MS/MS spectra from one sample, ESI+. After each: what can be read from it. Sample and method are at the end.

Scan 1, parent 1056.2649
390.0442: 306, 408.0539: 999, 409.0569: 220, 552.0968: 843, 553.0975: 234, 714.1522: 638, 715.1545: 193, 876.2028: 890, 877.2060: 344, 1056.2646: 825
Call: Neutral losses: C6H12O6 to 876.2028. No formula scored well. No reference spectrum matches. It comes off at 3.3 min.

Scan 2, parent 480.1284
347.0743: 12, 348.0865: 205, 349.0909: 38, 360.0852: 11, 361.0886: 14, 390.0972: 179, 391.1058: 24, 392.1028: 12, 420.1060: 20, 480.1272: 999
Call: Ion C25H22NO9+, likely [M+H]+ of C25H21NO9; structure open. Estimated probability 0.82. It comes off at 3.5 min.
Ranked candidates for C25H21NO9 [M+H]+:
  O=C1OC2(c3ccc(O)cc3Oc3cc(O)ccc32)c2ccc(NC3OCC(O)C(O)C3O)cc21 (in silico): 10%
  O=C1OC2(c3ccc(O)cc3Oc3cc(O)ccc32)c2cc(NC3OCC(O)C(O)C3O)ccc21 (in silico): 9%
  something else: 81%
Assigned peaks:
  480.1272 = C25H22NO9+ precursor
  420.1060 = C23H18NO7+ (C2H4O2 lost)
  391.1058 = C22H17NO6+•
  390.0972 = C22H16NO6+ (C3H6O3 lost)
  360.0852 = C21H14NO5+
  348.0865 = C20H14NO5+

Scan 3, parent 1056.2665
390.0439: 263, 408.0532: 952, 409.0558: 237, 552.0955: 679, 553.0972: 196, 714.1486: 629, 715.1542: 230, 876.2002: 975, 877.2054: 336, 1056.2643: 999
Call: No formula scored well. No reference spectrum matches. It comes off at 3.3 min.

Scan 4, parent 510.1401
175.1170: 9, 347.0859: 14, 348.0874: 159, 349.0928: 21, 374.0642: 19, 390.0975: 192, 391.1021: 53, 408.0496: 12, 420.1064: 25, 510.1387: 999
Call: Ion C26H24NO10+, likely [M+H]+ of C26H23NO10; structure open. Estimated probability 0.76. It comes off at 3.3 min.
Ranked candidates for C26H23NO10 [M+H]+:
  O=C1OC2(c3ccc(O)cc3Oc3cc(O)ccc32)c2ccc(NC3OC(CO)C(O)C(O)C3O)cc21 (in silico): 18%
  something else: 82%
Assigned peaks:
  510.1387 = C26H24NO10+ precursor
  420.1064 = C23H18NO7+ (C3H6O3 lost)
  390.0975 = C22H16NO6+
  348.0874 = C20H14NO5+

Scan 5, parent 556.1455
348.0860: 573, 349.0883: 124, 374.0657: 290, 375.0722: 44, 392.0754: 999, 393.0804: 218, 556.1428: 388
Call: Ranked ion formulas (unconfirmed): C22H31NNaO12S+ (score 0.09, explains 88%). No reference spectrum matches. It comes off at 3.5 min.

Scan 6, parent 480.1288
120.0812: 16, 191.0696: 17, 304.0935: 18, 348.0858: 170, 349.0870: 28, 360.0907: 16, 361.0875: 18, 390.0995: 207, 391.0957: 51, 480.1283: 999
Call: Ion formula probably C25H22NO9+. This scan alone may not settle the call. It comes off at 3.5 min.

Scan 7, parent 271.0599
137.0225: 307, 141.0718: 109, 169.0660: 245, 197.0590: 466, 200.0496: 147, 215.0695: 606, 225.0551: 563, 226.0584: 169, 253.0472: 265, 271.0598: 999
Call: The ion is C15H11O5+. This scan alone may not settle the call. Estimated probability 0.98. It comes off at 3.6 min.
Ranked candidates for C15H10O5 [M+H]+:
  3',4',7-Trihydroxyisoflavone, O=c1c(-c2ccc(O)c(O)c2)coc2cc(O)ccc12: 10%
  sulfuretin, O=C1C(=Cc2ccc(O)c(O)c2)Oc2cc(O)ccc21: 9%
  O=C1C(=Cc2ccc(O)c(O)c2)Oc2cccc(O)c21: 7%
  something else: 74%
Assigned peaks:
  271.0598 = C15H11O5+ precursor
  225.0551 = C14H9O3+ (CH2O2 lost)
  215.0695 = C13H11O3+ (C2O2 lost)
  197.0590 = C13H9O2+ (C2H2O3 lost)
  137.0225 = C7H5O3+

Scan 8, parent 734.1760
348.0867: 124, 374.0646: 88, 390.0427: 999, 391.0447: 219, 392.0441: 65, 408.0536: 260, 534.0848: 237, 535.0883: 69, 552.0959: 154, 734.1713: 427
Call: No formula scored well. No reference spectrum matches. It comes off at 3.6 min.

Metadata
Organism or sample type: Mus musculus
Instrument: impact
Study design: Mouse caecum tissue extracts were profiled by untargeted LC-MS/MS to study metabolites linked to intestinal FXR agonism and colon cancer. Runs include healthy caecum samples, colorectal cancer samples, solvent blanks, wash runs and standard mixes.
Health: healthy
Method: C18 RP-UHPLC, Bruker Maxis Impact, positive ESI
Material: caecum tissue
Extract: methanol-water (1:1)
Dataset: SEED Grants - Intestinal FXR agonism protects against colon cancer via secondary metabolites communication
